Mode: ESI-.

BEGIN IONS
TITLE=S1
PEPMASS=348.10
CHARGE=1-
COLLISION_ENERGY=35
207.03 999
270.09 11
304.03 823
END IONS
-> Tentatively Ampicillin, CC1(C)SC2C(NC(=O)C(N)c3ccccc3)C(=O)N2C1C(=O)O or a related isomer (C16H19N3O4S, [M-H]-). This scan alone may not settle the call. Retention time: 1296 s.
Structure candidates for C16H19N3O4S [M-H]-, most likely first: Ampicillin, CC1(C)SC2C(NC(=O)C(N)c3ccccc3)C(=O)N2C1C(=O)O 0.56; CC1(C)SC2CN(NC(=O)Cc3ccccc3)C(=O)N2C1C(=O)O 0.06; Penicillin T, CC1(C)SC2C(NC(=O)Cc3ccc(N)cc3)C(=O)N2C1C(=O)O 0.06; cephradine, CC1=C(C(=O)O)N2C(=O)C(NC(=O)C(N)C3=CCC=CC3)C2SC1 0.04; not listed 0.28

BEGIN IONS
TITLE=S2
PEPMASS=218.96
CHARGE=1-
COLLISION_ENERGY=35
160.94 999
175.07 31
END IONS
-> Best ion formula, uncertain: C8H5Cl2O3-. This scan alone may not settle the call. Retention time: 1296 s.

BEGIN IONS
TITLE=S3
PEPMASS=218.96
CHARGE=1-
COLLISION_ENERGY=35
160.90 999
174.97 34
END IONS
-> Best ion formula, uncertain: C8H5Cl2O3-. This scan alone may not settle the call. Retention time: 1298 s.

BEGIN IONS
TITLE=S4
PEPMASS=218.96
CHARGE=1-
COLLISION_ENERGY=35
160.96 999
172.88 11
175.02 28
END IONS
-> Ion C8H5Cl2O3-, likely [M-H]- of C8H6Cl2O3; structure open. Retention time: 1301 s.
Structure candidates for C8H6Cl2O3 [M-H]-, most likely first: 2,4-Dichlorophenoxyacetic acid, O=C(O)COc1ccc(Cl)cc1Cl 0.32; 3,4-dichlorophenoxyacetic acid, O=C(O)COc1ccc(Cl)c(Cl)c1 0.12; not listed 0.56

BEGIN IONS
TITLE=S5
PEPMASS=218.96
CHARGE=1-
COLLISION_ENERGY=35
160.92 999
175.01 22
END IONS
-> Ion formula C8H5Cl2O3-; adduct and structure open. This scan alone may not settle the call. Retention time: 1305 s.

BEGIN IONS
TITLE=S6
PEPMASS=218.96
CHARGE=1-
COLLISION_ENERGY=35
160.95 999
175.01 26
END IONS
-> Tentatively 2,4-Dichlorophenoxyacetic acid, O=C(O)COc1ccc(Cl)cc1Cl (C8H6Cl2O3, [M-H]-). Retention time: 1307 s.

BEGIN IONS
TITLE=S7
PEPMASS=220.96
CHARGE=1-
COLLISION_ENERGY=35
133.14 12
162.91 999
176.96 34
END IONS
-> Ion formula C8H5Cl2O3-; adduct and structure open. What was isolated is the M+2 isotope of that ion. Retention time: 1307 s.

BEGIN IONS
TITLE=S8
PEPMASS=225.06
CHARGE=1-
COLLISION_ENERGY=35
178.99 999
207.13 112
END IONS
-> Best ion formula, uncertain: C7H13O8-. Retention time: 1308 s.

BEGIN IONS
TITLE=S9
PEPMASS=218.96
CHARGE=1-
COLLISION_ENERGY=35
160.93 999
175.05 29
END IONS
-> Best ion formula, uncertain: C8H5Cl2O3-. Retention time: 1308 s.

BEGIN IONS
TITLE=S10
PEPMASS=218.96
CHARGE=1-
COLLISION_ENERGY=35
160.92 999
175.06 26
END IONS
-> Best ion formula, uncertain: C8H5Cl2O3-. This scan alone may not settle the call. Retention time: 1310 s.

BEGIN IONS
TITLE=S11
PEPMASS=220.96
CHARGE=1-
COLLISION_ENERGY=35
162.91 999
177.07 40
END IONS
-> Best ion formula, uncertain: C8H5Cl2O3-. What was isolated is the M+2 isotope of that ion. Retention time: 1311 s.

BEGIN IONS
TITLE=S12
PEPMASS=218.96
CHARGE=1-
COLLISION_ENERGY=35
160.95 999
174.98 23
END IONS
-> Tentatively 2,4-Dichlorophenoxyacetic acid, O=C(O)COc1ccc(Cl)cc1Cl (C8H6Cl2O3, [M-H]-). Retention time: 1312 s.

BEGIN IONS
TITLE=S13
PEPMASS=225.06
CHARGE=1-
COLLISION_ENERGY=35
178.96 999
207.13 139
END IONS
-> Best ion formula, uncertain: C7H13O8-. This scan alone may not settle the call. Retention time: 1322 s.

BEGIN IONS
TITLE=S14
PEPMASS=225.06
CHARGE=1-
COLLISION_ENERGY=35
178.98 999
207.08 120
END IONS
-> Best ion formula, uncertain: C7H13O8-. This scan alone may not settle the call. Retention time: 1325 s.

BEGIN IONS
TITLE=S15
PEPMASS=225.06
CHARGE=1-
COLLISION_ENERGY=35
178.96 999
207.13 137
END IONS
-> Best ion formula, uncertain: C7H13O8-. This scan alone may not settle the call. Retention time: 1326 s.

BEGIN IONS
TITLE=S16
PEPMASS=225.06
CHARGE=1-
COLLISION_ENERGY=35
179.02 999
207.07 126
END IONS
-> Best ion formula, uncertain: C7H13O8-. Retention time: 1328 s.

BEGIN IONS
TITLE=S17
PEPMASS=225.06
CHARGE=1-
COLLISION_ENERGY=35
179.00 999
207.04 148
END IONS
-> Best ion formula, uncertain: C7H13O8-. Retention time: 1330 s.

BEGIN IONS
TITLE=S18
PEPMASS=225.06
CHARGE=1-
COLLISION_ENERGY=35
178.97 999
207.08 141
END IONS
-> Best ion formula, uncertain: C7H13O8-. This scan alone may not settle the call. Retention time: 1332 s.

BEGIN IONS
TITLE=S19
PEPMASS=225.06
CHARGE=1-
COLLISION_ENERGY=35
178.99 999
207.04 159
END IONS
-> Best ion formula, uncertain: C7H13O8-. Retention time: 1335 s.

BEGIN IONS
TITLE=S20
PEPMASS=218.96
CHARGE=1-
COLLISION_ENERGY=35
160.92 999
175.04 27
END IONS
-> Best ion formula, uncertain: C8H5Cl2O3-. This scan alone may not settle the call. Retention time: 1335 s.

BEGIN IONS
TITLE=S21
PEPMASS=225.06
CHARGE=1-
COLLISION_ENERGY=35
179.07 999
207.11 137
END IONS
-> Best ion formula, uncertain: C7H13O8-. Retention time: 1336 s.

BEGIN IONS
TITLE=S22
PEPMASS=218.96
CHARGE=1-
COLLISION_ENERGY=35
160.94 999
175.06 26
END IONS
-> Best ion formula, uncertain: C8H5Cl2O3-. This scan alone may not settle the call. Retention time: 1337 s.

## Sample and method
Listed for the study as a whole: Jatropha curcas, blank sample
Acquired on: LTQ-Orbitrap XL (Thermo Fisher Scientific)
Run details: organism: Jatropha curcas; dev stage: stage 4; tissue: fruit; isolate: KDRI2022_SE15_JC0004
Dataset: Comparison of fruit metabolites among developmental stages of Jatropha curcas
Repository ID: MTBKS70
